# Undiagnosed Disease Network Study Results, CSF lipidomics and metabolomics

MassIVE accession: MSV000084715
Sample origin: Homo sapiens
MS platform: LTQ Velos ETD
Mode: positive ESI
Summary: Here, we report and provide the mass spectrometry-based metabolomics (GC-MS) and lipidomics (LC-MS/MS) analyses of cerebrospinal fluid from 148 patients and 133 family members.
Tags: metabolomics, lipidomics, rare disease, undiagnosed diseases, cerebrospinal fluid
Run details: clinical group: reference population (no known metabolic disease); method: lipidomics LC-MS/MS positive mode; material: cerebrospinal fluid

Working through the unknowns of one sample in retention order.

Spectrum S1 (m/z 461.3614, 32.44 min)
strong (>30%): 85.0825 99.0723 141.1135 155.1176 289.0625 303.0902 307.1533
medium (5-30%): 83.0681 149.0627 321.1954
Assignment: Ion formula probably C29H49O4+. This ion alone may not settle the call. Much of the strong signal is not assigned to this ion.

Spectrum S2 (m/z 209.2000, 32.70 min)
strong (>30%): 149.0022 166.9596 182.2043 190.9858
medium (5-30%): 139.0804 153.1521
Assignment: Likely siloxane background ion. A better scan would help confirm this.

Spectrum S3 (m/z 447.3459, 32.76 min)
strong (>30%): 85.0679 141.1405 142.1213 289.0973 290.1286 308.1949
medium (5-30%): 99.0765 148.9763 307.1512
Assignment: Ion formula probably C28H47O4+. A better scan would help confirm this. Much of the strong signal is not assigned to this ion.

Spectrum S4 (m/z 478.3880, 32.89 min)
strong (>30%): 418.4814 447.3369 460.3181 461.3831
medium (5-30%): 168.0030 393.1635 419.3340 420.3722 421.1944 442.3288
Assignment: Ion formula probably C29H52NO4+. A better scan would help confirm this.

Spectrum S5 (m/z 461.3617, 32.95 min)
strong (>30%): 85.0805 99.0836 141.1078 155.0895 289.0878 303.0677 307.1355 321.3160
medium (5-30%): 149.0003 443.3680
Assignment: Ion formula probably C29H49O4+. This ion alone may not settle the call. Much of the strong signal is not assigned to this ion.

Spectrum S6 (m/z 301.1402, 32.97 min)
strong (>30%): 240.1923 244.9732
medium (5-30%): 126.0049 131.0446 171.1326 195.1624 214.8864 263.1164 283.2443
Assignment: Ion formula probably C16H22NaO4+. A better scan would help confirm this.

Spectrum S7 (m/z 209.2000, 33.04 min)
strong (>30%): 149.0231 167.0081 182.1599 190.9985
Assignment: Ion formula probably C13H25N2+. A better scan would help confirm this. Much of the strong signal is not assigned to this ion.

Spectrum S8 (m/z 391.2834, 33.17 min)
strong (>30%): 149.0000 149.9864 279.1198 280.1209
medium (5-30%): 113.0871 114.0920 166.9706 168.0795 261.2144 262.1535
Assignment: Ion formula probably C24H39O4+. A better scan would help confirm this. Much of the strong signal is not assigned to this ion.

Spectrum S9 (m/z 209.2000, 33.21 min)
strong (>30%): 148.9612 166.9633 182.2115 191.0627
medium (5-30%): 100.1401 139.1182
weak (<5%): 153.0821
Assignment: Likely siloxane background ion. A better scan would help confirm this.

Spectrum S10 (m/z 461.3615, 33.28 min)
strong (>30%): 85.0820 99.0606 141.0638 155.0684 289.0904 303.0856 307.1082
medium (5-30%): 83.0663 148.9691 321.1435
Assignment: Ion formula probably C29H49O4+. This ion alone may not settle the call. Much of the strong signal is not assigned to this ion.

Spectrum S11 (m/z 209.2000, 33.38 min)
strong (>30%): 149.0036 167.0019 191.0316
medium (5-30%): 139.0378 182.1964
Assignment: Likely siloxane background ion. A better scan would help confirm this.

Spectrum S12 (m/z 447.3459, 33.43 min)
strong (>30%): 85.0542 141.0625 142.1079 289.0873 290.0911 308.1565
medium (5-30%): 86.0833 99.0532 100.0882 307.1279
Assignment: Ion formula probably C28H47O4+. A better scan would help confirm this. Much of the strong signal is not assigned to this ion.

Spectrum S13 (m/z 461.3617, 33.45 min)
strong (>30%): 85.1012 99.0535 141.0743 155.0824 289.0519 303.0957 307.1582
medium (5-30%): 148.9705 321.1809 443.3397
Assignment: Ion formula probably C29H49O4+. This ion alone may not settle the call. Much of the strong signal is not assigned to this ion.

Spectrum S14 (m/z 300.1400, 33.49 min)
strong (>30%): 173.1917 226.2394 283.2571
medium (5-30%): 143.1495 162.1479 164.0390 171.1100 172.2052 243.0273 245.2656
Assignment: Small ions: 162.1479 C8H20NO2+.

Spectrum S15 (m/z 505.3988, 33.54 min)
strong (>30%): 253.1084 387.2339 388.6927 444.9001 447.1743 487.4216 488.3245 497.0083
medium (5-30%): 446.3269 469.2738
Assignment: Ion formula probably C30H53N2O4+. A better scan would help confirm this. Much of the strong signal is not assigned to this ion.

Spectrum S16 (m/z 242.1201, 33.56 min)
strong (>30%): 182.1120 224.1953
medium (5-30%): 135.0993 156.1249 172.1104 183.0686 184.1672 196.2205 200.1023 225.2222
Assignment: Ion formula probably C12H20NO2S+. A better scan would help confirm this.

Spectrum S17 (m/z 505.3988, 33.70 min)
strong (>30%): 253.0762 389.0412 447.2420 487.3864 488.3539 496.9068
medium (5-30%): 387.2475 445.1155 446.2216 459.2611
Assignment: Ion formula probably C30H53N2O4+. A better scan would help confirm this. Much of the strong signal is not assigned to this ion.

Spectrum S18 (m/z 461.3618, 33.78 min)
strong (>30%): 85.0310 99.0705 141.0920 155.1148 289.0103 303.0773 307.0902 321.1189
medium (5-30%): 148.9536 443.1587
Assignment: Ion formula probably C29H49O4+. This ion alone may not settle the call. Much of the strong signal is not assigned to this ion.

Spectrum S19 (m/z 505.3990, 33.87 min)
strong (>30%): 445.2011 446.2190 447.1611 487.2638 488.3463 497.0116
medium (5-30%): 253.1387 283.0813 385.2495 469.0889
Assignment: Ion formula probably C30H53N2O4+. A better scan would help confirm this. Much of the strong signal is not assigned to this ion.
